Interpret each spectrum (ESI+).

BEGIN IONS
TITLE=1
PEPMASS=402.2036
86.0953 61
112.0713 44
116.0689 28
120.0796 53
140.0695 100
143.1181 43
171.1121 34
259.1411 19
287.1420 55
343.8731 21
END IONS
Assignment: Best ion formula, uncertain: C21H28N3O5+. A better scan would help confirm this. RT = 206 s

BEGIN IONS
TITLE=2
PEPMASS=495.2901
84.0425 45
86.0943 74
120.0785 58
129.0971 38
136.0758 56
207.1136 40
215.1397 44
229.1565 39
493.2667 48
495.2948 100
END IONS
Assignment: Fragments with one fitting formula: 136.0758 C8H10NO+. Possible markers: 136.0758 (tyrosine immonium). RT = 210 s

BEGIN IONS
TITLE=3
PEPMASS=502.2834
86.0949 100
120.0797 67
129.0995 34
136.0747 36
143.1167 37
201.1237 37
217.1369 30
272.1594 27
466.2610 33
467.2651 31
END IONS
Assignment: The ion is C25H44NO7S+. A better scan would help confirm this. RT = 212 s

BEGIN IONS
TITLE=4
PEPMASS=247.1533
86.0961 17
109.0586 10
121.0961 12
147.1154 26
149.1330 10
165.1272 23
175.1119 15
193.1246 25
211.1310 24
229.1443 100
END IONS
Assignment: Mass differences fit 2 H2O to 211.1310. Fragments with one fitting formula: 86.0961 C5H12N+. Possible markers: 86.0961 (leucine or isoleucine immonium). RT = 207 s

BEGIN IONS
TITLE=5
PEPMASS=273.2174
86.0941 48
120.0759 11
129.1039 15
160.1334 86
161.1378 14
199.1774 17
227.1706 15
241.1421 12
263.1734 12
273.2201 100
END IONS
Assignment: Unassigned. RT = 221 s

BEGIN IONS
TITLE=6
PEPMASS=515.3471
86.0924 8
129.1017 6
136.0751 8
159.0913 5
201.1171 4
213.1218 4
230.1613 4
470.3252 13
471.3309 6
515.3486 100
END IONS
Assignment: Fragments with one fitting formula: 159.0913 C10H11N2+, 136.0751 C8H10NO+, 129.1017 C6H13N2O+. Possible markers: 159.0913 (tryptophan immonium), 136.0751 (tyrosine immonium). RT = 225 s

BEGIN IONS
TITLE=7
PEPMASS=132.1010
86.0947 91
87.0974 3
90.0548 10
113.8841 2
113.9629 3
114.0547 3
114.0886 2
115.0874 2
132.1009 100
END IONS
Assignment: Mass differences fit CH2O2 to 86.0947. Fragments with one fitting formula: 90.0548 C3H8NO2+. RT = 219 s

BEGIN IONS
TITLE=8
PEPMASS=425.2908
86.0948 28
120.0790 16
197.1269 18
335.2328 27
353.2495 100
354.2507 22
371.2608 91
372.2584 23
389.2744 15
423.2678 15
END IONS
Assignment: Unknown. RT = 228 s

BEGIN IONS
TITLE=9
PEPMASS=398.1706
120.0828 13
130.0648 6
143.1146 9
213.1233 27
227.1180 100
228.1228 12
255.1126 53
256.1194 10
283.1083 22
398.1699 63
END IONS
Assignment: The ion is C21H24N3O5+. A better scan would help confirm this. RT = 213 s

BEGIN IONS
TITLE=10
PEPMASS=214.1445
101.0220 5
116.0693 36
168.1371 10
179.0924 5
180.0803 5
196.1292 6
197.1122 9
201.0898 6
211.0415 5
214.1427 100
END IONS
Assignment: Best ion formula, uncertain: C11H20NO3+. RT = 226 s

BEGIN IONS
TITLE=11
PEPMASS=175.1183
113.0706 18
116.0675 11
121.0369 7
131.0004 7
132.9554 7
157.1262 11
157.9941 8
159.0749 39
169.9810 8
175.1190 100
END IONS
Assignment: The ion is C6H15N4O2+. May be an in-source fragment. RT = 207 s

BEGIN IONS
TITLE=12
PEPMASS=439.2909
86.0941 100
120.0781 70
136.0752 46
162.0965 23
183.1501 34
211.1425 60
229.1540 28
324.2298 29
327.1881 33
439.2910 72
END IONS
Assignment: The ion is C22H39N4O5+. A better scan would help confirm this. RT = 208 s

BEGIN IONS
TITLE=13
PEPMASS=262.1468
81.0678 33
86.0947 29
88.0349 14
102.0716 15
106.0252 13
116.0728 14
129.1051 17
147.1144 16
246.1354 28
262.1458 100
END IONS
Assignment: No annotation. RT = 213 s

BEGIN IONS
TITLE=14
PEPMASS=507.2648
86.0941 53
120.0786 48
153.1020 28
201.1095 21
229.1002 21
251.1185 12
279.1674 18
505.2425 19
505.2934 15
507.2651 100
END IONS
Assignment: Fragments with one fitting formula: 153.1020 C8H13N2O+. RT = 217 s

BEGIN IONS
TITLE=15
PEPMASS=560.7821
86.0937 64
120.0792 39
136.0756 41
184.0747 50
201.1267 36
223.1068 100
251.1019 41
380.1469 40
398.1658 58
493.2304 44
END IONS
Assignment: Fragments with one fitting formula: 136.0756 C8H10NO+. Possible markers: 136.0756 (tyrosine immonium). RT = 214 s

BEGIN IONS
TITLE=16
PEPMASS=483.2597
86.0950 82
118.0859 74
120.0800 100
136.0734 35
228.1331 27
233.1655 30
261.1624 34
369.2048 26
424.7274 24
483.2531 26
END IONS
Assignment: Fragments with one fitting formula: 120.0800 C8H10N+, 118.0859 C5H12NO2+. Possible markers: 120.0800 (phenylalanine immonium). RT = 226 s

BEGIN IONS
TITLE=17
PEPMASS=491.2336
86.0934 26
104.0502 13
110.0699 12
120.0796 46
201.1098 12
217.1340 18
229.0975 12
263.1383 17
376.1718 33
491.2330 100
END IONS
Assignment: C24H35N4O5S+; most likely C24H34N4O5S as [M+H]+. No structure assigned. Class: Polypeptides. Confidence 0.87. RT = 205 s.
Possible structures for C24H34N4O5S [M+H]+ (probability): CSCCC(N)C(=O)N1CCCC1C(=O)NC(Cc1ccccc1)C(=O)N1CCCC1C(=O)O (in silico) (22%) | not listed (78%)
Assigned peaks: 110.0699 = C5H8N3+ | 120.0796 = C8H10N+ | 263.1383 = C14H19N2O3+ | 376.1718 = C18H24N4O5+• | 491.2330 = C24H35N4O5S+ (precursor)

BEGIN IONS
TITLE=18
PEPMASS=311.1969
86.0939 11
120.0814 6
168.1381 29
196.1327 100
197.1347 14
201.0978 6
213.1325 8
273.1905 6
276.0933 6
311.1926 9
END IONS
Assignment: C16H27N2O4+; most likely C16H26N2O4 as [M+H]+. No structure assigned. Confidence 0.78. RT = 219 s.
Assigned peaks: 168.1381 = C10H18NO+ loss of C6H9NO3 | 196.1327 = C11H18NO2+ loss of C5H9NO2 | 311.1926 = C16H27N2O4+ (precursor)

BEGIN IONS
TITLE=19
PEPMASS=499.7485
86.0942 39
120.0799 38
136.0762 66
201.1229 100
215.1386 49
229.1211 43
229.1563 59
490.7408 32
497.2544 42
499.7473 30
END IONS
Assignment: Fragments with one fitting formula: 120.0799 C8H10N+. Possible markers: 120.0799 (phenylalanine immonium). RT = 208 s

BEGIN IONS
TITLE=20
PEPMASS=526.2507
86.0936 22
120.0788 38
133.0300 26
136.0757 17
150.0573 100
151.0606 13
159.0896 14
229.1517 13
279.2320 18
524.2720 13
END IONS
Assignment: Fragments with one fitting formula: 136.0757 C8H10NO+. Possible markers: 136.0757 (tyrosine immonium). RT = 225 s

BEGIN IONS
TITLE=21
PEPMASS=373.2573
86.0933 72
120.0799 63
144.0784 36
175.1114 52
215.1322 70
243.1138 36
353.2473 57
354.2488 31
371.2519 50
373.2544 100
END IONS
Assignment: Fragments with one fitting formula: 120.0799 C8H10N+. Possible markers: 120.0799 (phenylalanine immonium). RT = 226 s

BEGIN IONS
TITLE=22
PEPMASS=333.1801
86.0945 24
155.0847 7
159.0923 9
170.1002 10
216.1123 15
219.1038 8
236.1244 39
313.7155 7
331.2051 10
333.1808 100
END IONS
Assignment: Fragments with one fitting formula: 155.0847 C12H11+. RT = 220 s

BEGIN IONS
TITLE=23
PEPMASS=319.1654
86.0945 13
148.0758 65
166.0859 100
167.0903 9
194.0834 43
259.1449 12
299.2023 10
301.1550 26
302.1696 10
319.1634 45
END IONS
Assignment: C17H23N2O4+; most likely C17H22N2O4 as [M+H]+. No structure assigned. Confidence 0.79. RT = 227 s.
Possible structures for C17H22N2O4 [M+H]+ (probability): CCc1c(Cc2[nH]c(C(=O)O)c(C)c2CC)[nH]c(C(=O)O)c1C (14%) | not listed (86%)
Assigned peaks: 148.0758 = C9H10NO+ loss of C8H13NO3 | 166.0859 = C9H12NO2+ loss of C8H11NO2 | 319.1634 = C17H23N2O4+ (precursor)

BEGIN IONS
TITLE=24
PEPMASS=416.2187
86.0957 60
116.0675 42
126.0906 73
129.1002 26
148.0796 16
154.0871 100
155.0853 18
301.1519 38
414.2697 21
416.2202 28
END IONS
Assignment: Best ion formula, uncertain: C22H30N3O5+. A better scan would help confirm this. RT = 227 s

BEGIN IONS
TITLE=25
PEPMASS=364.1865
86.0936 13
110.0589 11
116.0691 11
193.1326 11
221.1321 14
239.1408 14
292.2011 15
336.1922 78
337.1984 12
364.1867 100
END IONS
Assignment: The ion is C18H26N3O5+. A better scan would help confirm this. RT = 217 s

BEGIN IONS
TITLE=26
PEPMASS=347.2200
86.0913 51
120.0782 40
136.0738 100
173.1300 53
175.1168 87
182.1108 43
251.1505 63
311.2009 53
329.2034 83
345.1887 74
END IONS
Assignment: The ion is C21H31O4+. A better scan would help confirm this. Much of the strong signal is not assigned to this ion. RT = 219 s

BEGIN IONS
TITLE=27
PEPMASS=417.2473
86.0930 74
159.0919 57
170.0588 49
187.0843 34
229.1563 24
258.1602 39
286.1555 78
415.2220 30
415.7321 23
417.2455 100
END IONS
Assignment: Not annotated. RT = 212 s

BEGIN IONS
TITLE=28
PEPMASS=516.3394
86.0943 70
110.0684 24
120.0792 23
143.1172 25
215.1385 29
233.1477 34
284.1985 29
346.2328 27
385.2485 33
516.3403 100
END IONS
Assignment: Fragments with one fitting formula: 143.1172 C7H15N2O+. RT = 220 s

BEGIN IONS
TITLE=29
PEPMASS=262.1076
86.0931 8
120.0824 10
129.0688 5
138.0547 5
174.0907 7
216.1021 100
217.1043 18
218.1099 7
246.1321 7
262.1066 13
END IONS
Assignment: Best ion formula, uncertain: C14H16NO4+. RT = 217 s

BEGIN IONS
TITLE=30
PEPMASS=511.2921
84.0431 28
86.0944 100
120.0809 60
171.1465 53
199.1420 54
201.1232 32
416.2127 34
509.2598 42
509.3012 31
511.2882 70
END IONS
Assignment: Fragments with one fitting formula: 120.0809 C8H10N+. Possible markers: 120.0809 (phenylalanine immonium). RT = 223 s

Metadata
Organism or sample type: Mus musculus
Mass spectrometer: maXis
Preparation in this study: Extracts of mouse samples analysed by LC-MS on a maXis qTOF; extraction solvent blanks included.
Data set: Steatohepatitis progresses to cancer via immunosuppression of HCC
